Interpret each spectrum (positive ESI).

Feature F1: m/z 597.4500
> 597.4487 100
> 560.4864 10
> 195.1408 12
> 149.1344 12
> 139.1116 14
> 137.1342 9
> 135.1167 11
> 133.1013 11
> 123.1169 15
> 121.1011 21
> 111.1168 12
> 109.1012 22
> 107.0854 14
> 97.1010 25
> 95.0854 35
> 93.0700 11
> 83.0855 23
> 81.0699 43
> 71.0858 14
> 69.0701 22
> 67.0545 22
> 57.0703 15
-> Ranked ion formulas (unconfirmed): C38H61O5+ (88% of fragment height). Assuming C38H61O5+: main product ions: 139.1116 C9H15O+, 135.1167 C10H15+, 133.1013 C10H13+, 123.1169 C9H15+, 121.1011 C9H13+, 111.1168 C8H15+, 109.1012 C8H13+, 107.0854 C8H11+, 97.1010 C7H13+, 95.0854 C7H11+, 93.0700 C7H9+, 83.0855 C6H11+, 81.0699 C6H9+, 71.0858 C5H11+, 69.0701 C5H9+, 67.0545 C5H7+, 57.0703 C4H9+. tR 5.8 min.

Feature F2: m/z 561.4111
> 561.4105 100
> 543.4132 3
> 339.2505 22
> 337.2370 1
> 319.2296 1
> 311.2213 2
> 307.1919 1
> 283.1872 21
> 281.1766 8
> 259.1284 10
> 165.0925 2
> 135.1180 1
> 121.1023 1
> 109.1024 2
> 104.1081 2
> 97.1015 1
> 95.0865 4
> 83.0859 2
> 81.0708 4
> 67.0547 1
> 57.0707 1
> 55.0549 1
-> Best ion formula, uncertain: C32H58NaO6+. A better scan would help confirm this. tR 5.9 min.
Peak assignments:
  m/z 55.0549 C4H7+
  m/z 57.0707 C4H9+
  m/z 67.0547 C5H7+
  m/z 81.0708 C6H9+
  m/z 83.0859 C6H11+
  m/z 95.0865 C7H11+
  m/z 97.1015 C7H13+
  m/z 283.1872 C14H28NaO4+
  m/z 307.1919 C18H27O4+
  m/z 311.2213 C18H31O4+
  m/z 337.2370 C20H33O4+
  m/z 339.2505 C18H36NaO4+
  m/z 561.4105 precursor

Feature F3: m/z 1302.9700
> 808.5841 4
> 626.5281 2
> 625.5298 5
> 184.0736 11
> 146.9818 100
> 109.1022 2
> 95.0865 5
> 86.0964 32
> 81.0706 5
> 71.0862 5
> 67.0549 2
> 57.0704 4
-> The ion is C72H136NO18+. This ion alone may not settle the call. Much of the strong signal is not assigned to this ion. tR 5.8 min.

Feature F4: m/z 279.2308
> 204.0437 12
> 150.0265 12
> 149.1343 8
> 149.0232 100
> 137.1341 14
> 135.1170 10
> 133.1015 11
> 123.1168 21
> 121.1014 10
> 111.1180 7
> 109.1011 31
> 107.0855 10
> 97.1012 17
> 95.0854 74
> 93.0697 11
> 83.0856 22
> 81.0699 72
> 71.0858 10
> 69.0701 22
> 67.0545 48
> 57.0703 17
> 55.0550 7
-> The ion is C18H31O2+. Class: Fatty Acyls. tR 5.8 min.
Peak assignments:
  m/z 55.0550 C4H7+
  m/z 57.0703 C4H9+
  m/z 67.0545 C5H7+
  m/z 69.0701 C5H9+
  m/z 71.0858 C5H11+
  m/z 81.0699 C6H9+ (loss of C12H22O2)
  m/z 83.0856 C6H11+ (loss of C12H20O2)
  m/z 93.0697 C7H9+ (loss of C11H22O2)
  m/z 95.0854 C7H11+ (loss of C11H20O2)
  m/z 97.1012 C7H13+ (loss of C11H18O2)
  m/z 107.0855 C8H11+ (loss of C10H20O2)
  m/z 109.1011 C8H13+ (loss of C10H18O2)
  m/z 121.1014 C9H13+ (loss of C9H18O2)
  m/z 123.1168 C9H15+ (loss of C9H16O2)
  m/z 133.1015 C10H13+ (loss of C8H18O2)
  m/z 135.1170 C10H15+ (loss of C8H16O2)

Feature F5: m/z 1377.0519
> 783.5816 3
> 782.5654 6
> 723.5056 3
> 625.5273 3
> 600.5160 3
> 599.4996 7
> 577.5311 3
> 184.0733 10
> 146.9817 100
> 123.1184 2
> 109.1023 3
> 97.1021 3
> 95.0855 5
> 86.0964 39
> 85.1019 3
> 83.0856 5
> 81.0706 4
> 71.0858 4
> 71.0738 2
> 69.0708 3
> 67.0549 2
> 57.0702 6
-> Small ions: 86.0964 C5H12N+, 57.0702 C4H9+. tR 5.8 min.

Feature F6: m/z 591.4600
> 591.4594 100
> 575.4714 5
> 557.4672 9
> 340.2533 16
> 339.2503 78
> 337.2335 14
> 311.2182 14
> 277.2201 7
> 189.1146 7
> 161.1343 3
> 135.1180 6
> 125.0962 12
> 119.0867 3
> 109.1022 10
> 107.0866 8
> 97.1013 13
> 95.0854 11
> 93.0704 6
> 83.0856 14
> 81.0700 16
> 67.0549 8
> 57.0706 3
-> Small ions: 97.1013 C7H13+, 95.0854 C7H11+, 93.0704 C7H9+, 83.0856 C6H11+, 81.0700 C6H9+, 67.0549 C5H7+. tR 5.9 min.

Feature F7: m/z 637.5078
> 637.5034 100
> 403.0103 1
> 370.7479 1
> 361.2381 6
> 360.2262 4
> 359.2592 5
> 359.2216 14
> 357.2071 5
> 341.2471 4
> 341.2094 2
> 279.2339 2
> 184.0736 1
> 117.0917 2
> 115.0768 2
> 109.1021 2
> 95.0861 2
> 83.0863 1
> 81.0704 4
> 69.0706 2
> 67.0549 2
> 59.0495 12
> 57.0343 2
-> Small ions: 117.0917 C6H13O2+, 109.1021 C8H13+, 95.0861 C7H11+, 83.0863 C6H11+, 81.0704 C6H9+, 69.0706 C5H9+, 67.0549 C5H7+, 59.0495 C3H7O+, 57.0343 C3H5O+. tR 5.8 min.

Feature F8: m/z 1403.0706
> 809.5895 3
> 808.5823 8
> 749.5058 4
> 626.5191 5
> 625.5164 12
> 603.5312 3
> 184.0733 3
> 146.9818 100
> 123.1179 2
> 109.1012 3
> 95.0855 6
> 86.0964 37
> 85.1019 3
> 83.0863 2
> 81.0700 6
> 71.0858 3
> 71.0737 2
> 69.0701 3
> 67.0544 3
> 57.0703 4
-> Small ions: 95.0855 C7H11+, 86.0964 C5H12N+, 81.0700 C6H9+. tR 5.8 min.

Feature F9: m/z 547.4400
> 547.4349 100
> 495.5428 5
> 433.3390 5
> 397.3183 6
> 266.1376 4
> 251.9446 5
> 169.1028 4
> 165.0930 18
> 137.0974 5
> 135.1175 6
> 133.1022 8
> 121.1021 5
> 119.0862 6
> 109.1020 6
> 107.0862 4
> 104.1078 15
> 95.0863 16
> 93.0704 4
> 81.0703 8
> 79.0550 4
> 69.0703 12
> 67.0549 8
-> Best ion formula, uncertain: C30H60NO7+. What was isolated is the M+1 isotope of that ion. tR 5.8 min.

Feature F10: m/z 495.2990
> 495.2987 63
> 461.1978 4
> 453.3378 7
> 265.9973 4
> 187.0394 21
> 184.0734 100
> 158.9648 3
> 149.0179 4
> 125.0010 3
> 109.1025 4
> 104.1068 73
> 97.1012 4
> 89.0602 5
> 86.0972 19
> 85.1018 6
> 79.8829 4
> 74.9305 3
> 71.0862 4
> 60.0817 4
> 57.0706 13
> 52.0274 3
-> Small ions: 104.1068 C5H14NO+, 86.0972 C5H12N+, 85.1018 C6H13+, 57.0706 C4H9+. tR 5.9 min.

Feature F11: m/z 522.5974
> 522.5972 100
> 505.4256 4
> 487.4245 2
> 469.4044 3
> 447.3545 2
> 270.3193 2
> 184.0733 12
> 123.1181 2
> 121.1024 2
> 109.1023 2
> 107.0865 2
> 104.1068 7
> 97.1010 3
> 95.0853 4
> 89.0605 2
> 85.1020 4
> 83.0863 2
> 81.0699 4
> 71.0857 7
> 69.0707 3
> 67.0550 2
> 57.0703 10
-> Small ions: 107.0865 C8H11+, 104.1068 C5H14NO+, 97.1010 C7H13+, 95.0853 C7H11+, 89.0605 C4H9O2+, 85.1020 C6H13+, 83.0863 C6H11+, 81.0699 C6H9+, 71.0857 C5H11+, 69.0707 C5H9+, 67.0550 C5H7+, 57.0703 C4H9+. tR 5.8 min.

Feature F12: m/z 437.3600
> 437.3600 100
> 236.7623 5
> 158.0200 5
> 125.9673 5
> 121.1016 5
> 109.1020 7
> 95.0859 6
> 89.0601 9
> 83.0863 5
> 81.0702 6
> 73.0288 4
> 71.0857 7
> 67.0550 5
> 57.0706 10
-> Best ion formula, uncertain: C27H49O4+. The call may need more than this one scan. tR 5.8 min.
Peak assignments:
  m/z 57.0706 C4H9+
  m/z 67.0550 C5H7+
  m/z 71.0857 C5H11+
  m/z 73.0288 C3H5O2+
  m/z 81.0702 C6H9+
  m/z 83.0863 C6H11+
  m/z 95.0859 C7H11+
  m/z 109.1020 C8H13+
  m/z 121.1016 C9H13+
  m/z 437.3600 precursor

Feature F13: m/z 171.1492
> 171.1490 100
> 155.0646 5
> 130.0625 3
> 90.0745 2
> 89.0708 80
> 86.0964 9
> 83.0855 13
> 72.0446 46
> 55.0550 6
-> Likely formula C9H18N2O ([M+H]+, ion C9H19N2O+). tR 5.9 min.
Ranked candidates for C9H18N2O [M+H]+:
  27% 3-Cyclohexyl-1,1-dimethylurea, CN(C)C(=O)NC1CCCCC1
  73% something else
Peak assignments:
  m/z 55.0550 C4H7+ (loss of C5H12N2O)
  m/z 72.0446 C3H6NO+ (loss of C6H13N)
  m/z 83.0855 C6H11+ (loss of C3H8N2O)
  m/z 86.0964 C5H12N+ (loss of C4H7NO)
  m/z 89.0708 C3H9N2O+ (loss of C6H10)
  m/z 171.1490 precursor

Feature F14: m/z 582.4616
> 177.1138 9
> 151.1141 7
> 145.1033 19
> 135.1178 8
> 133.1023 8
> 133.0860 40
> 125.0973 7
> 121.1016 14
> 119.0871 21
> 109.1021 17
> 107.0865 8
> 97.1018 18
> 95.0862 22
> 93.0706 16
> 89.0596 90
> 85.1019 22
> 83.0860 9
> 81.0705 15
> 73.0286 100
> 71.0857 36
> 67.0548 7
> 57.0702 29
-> Small ions: 135.1178 C10H15+, 121.1016 C9H13+, 109.1021 C8H13+, 107.0865 C8H11+, 97.1018 C7H13+, 95.0862 C7H11+, 93.0706 C7H9+, 89.0596 C4H9O2+, 85.1019 C6H13+, 83.0860 C6H11+, 81.0705 C6H9+, 73.0286 C3H5O2+, 71.0857 C5H11+, 67.0548 C5H7+, 57.0702 C4H9+. tR 5.8 min.

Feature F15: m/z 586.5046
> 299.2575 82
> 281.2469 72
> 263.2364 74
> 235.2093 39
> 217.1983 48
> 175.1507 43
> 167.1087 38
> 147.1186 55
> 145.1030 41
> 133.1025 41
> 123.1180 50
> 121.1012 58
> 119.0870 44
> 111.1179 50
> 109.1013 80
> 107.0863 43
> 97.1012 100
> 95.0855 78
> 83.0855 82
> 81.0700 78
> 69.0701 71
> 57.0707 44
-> Best ion formula, uncertain: C34H68NO6+. tR 5.8 min.
Peak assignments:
  m/z 57.0707 C4H9+
  m/z 69.0701 C5H9+
  m/z 81.0700 C6H9+
  m/z 83.0855 C6H11+
  m/z 95.0855 C7H11+
  m/z 97.1012 C7H13+
  m/z 107.0863 C8H11+
  m/z 109.1013 C8H13+
  m/z 121.1012 C9H13+
  m/z 263.2364 C18H31O+
  m/z 281.2469 C18H33O2+
  m/z 299.2575 C18H35O3+

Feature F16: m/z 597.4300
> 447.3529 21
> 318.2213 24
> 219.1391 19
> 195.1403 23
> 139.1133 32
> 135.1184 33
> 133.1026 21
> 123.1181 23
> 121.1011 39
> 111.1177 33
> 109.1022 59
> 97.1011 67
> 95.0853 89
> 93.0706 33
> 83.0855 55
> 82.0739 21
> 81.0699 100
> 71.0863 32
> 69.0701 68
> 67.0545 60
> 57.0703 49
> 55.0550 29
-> Small ions: 121.1011 C9H13+, 111.1177 C8H15+, 97.1011 C7H13+, 95.0853 C7H11+, 93.0706 C7H9+, 83.0855 C6H11+, 81.0699 C6H9+, 71.0863 C5H11+, 69.0701 C5H9+, 67.0545 C5H7+, 57.0703 C4H9+, 55.0550 C4H7+. tR 5.8 min.

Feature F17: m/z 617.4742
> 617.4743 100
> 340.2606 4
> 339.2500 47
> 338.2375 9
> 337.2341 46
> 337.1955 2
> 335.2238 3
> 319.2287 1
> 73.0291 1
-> Best ion formula, uncertain: C36H66NaO6+. tR 5.9 min.
Peak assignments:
  m/z 337.2341 C18H34NaO4+
  m/z 339.2500 C18H36NaO4+
  m/z 617.4743 precursor

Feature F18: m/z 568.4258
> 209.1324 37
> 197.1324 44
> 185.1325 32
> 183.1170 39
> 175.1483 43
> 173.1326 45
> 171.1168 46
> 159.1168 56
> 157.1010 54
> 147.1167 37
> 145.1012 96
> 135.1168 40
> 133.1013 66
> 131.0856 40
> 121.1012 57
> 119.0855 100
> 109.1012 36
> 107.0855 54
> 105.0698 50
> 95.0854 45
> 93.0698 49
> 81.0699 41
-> Small ions: 173.1326 C13H17+, 171.1168 C13H15+, 159.1168 C12H15+, 157.1010 C12H13+, 147.1167 C11H15+, 145.1012 C11H13+, 135.1168 C10H15+, 133.1013 C10H13+, 131.0856 C10H11+, 121.1012 C9H13+, 119.0855 C9H11+, 109.1012 C8H13+, 107.0855 C8H11+, 105.0698 C8H9+, 95.0854 C7H11+, 93.0698 C7H9+, 81.0699 C6H9+. tR 5.9 min.

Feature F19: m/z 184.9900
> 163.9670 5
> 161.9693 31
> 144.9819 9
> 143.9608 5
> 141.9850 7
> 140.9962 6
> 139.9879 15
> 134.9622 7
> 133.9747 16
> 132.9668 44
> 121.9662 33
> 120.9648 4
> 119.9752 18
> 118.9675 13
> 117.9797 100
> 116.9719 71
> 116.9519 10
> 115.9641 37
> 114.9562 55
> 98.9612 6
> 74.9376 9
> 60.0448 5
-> Reads as inorganic or metal-containing ion. tR 5.8 min.

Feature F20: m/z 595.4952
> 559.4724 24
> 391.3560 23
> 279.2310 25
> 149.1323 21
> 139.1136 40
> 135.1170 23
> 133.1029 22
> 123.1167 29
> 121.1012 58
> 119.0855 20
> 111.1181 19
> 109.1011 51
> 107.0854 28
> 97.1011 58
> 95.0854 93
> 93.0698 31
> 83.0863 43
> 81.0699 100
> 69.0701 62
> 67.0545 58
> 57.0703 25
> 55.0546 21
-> Likely formula C36H66O6 ([M+H]+, ion C36H67O6+). tR 5.8 min.
Peak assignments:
  m/z 55.0546 C4H7+
  m/z 57.0703 C4H9+
  m/z 67.0545 C5H7+
  m/z 69.0701 C5H9+
  m/z 81.0699 C6H9+
  m/z 83.0863 C6H11+
  m/z 93.0698 C7H9+
  m/z 95.0854 C7H11+
  m/z 97.1011 C7H13+
  m/z 107.0854 C8H11+
  m/z 109.1011 C8H13+
  m/z 119.0855 C9H11+
  m/z 121.1012 C9H13+
  m/z 123.1167 C9H15+
  m/z 135.1170 C10H15+
  m/z 149.1323 C11H17+
  m/z 279.2310 C18H31O2+
  m/z 391.3560 C26H47O2+
  m/z 559.4724 C36H63O4+ (loss of 2 H2O)

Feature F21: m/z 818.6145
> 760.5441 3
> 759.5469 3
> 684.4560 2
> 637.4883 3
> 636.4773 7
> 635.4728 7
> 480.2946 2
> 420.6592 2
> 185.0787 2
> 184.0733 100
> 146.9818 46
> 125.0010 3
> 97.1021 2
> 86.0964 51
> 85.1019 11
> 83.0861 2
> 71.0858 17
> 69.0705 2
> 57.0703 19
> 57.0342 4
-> Small ions: 86.0964 C5H12N+, 85.1019 C6H13+, 71.0858 C5H11+, 57.0703 C4H9+. tR 5.8 min.

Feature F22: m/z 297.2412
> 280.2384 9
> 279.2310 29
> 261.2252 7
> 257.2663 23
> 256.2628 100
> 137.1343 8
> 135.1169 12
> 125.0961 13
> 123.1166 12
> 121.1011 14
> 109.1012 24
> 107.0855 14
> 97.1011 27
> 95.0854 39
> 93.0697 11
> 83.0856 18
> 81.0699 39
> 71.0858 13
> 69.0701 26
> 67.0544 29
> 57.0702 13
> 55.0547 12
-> The ion is C18H33O3+. tR 5.8 min.
Peak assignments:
  m/z 55.0547 C4H7+
  m/z 57.0702 C4H9+
  m/z 67.0544 C5H7+
  m/z 69.0701 C5H9+
  m/z 71.0858 C5H11+
  m/z 81.0699 C6H9+
  m/z 83.0856 C6H11+
  m/z 93.0697 C7H9+
  m/z 95.0854 C7H11+
  m/z 97.1011 C7H13+
  m/z 107.0855 C8H11+ (loss of C10H22O3)
  m/z 109.1012 C8H13+ (loss of C10H20O3)
  m/z 121.1011 C9H13+ (loss of C9H20O3)
  m/z 123.1166 C9H15+ (loss of C9H18O3)
  m/z 125.0961 C8H13O+ (loss of C10H20O2)
  m/z 135.1169 C10H15+ (loss of C8H18O3)
  m/z 279.2310 C18H31O2+ (loss of H2O)

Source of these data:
Species: Homo sapiens
MS platform: Q Exactive
Preparation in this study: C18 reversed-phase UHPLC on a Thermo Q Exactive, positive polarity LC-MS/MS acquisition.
Method: C18 RP-UHPLC, positive mode, Q Exactive
Material: blood plasma
Title: ONR HumanStudy
Keywords: Sleep
